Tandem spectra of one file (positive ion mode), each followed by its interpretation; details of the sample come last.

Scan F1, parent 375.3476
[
50.9988; 296
57.0705; 2368 C4H9+
69.0705; 465 C5H9+
71.0860; 2764 C5H11+
82.0560; 438
85.1017; 757 C6H13+
89.0600; 10000
90.9769; 440
102.1347; 395
133.0865; 1577
151.0966; 2268 C6H15O4+
210.9057; 439
348.8170; 454
]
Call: Tentatively 1-[2-[2-(2-butoxyethoxy)ethoxy]ethoxy]dodecane, CCCCCCCCCCCCOCCOCCOCCOCCCC or a related isomer (C22H46O4, [M+H]+). Class: Organooxygen compounds. tR 8.6 min.
Ranked candidates for C22H46O4 [M+H]+: 0.60 1-[2-[2-(2-butoxyethoxy)ethoxy]ethoxy]dodecane, CCCCCCCCCCCCOCCOCCOCCOCCCC; 0.09 2-[2-(2-hexadecoxyethoxy)ethoxy]ethanol, CCCCCCCCCCCCCCCCOCCOCCOCCO; 0.31 something else

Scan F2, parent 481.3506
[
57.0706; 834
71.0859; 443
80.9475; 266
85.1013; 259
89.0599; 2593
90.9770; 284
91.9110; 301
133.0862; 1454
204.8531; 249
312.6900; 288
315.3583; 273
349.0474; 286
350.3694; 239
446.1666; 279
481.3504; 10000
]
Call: Candidate ion formulas, none certain: C26H50NaO6+, score 0.10. tR 8.6 min.

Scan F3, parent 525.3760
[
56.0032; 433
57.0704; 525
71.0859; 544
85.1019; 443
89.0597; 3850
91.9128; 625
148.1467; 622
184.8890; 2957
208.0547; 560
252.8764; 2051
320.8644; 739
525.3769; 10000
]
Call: No confident match or formula. tR 8.6 min.

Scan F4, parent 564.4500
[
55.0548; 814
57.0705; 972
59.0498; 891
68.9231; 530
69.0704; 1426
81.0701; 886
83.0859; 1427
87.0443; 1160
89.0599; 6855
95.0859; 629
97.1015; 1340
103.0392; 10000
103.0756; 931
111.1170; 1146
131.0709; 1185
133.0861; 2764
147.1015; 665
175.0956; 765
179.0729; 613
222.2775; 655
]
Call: Unassigned. tR 8.5 min.

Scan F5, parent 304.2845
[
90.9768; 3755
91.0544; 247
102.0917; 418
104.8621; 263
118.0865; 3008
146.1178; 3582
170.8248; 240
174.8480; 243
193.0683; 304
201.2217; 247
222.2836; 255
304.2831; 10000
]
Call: Unassigned. tR 8.8 min.

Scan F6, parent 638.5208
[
57.0706; 911 C4H9+
69.0704; 2178 C5H9+
81.0703; 795 C6H9+
83.0859; 2366 C6H11+
89.0600; 10000
91.9133; 560
95.0856; 605 C7H11+
97.1013; 2844 C7H13+
109.1012; 604 C8H13+
111.1165; 883 C8H15+
125.0338; 513
133.0862; 6426
177.1122; 1321
249.2243; 559
283.2635; 1115 C18H35O2+
327.3331; 696
435.8616; 622
522.7245; 690
]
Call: Tentatively CCCCCCCCC=CCCCCCCCCOCCOCCOCCOCCOCCOCCOCCOCCO or a related isomer (C34H68O9, [M+NH4]+). tR 8.6 min.
Ranked candidates for C34H68O9 [M+NH4]+: 0.51 CCCCCCCCC=CCCCCCCCCOCCOCCOCCOCCOCCOCCOCCOCCO; 0.06 CCCCCCCCC=CCCCCCCCCC(O)COCCOCCOCCOCCOCCOCCOCCO; 0.43 something else

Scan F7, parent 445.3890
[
55.0550; 1111 C4H7+
57.0707; 942 C4H9+
67.0549; 398
69.0704; 2094 C5H9+
71.0861; 446 C5H11+
81.0705; 446 C6H9+
83.0857; 1998 C6H11+
89.0599; 10000
90.9769; 715
91.9115; 264
95.0859; 417 C7H11+
97.1012; 1775 C7H13+
107.0707; 389
109.1015; 296
111.1170; 474 C8H15+
131.8458; 211
133.0860; 2991
151.0968; 299
177.1120; 607
195.1230; 1616 C8H19O5+
342.1074; 218
]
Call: Tentatively 2-[2-[2-(2-octadec-9-enoxyethoxy)ethoxy]ethoxy]ethanol, CCCCCCCCC=CCCCCCCCCOCCOCCOCCOCCO or a related isomer (C26H52O5, [M+H]+). tR 8.7 min.
Ranked candidates for C26H52O5 [M+H]+: 0.58 2-[2-[2-(2-octadec-9-enoxyethoxy)ethoxy]ethoxy]ethanol, CCCCCCCCC=CCCCCCCCCOCCOCCOCCOCCO; 0.42 something else

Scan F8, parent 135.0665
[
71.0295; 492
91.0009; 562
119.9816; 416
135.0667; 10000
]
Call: Ion formula probably C6H7N4+. tR 8.3 min.

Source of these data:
MS platform: Q Exactive
Study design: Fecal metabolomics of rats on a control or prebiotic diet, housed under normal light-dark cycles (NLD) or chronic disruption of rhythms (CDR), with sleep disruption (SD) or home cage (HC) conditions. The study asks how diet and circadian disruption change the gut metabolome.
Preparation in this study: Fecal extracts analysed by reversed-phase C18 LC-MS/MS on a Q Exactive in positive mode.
Sample metadata: run type: standard
Project: ONR Primary - Rat - fecal
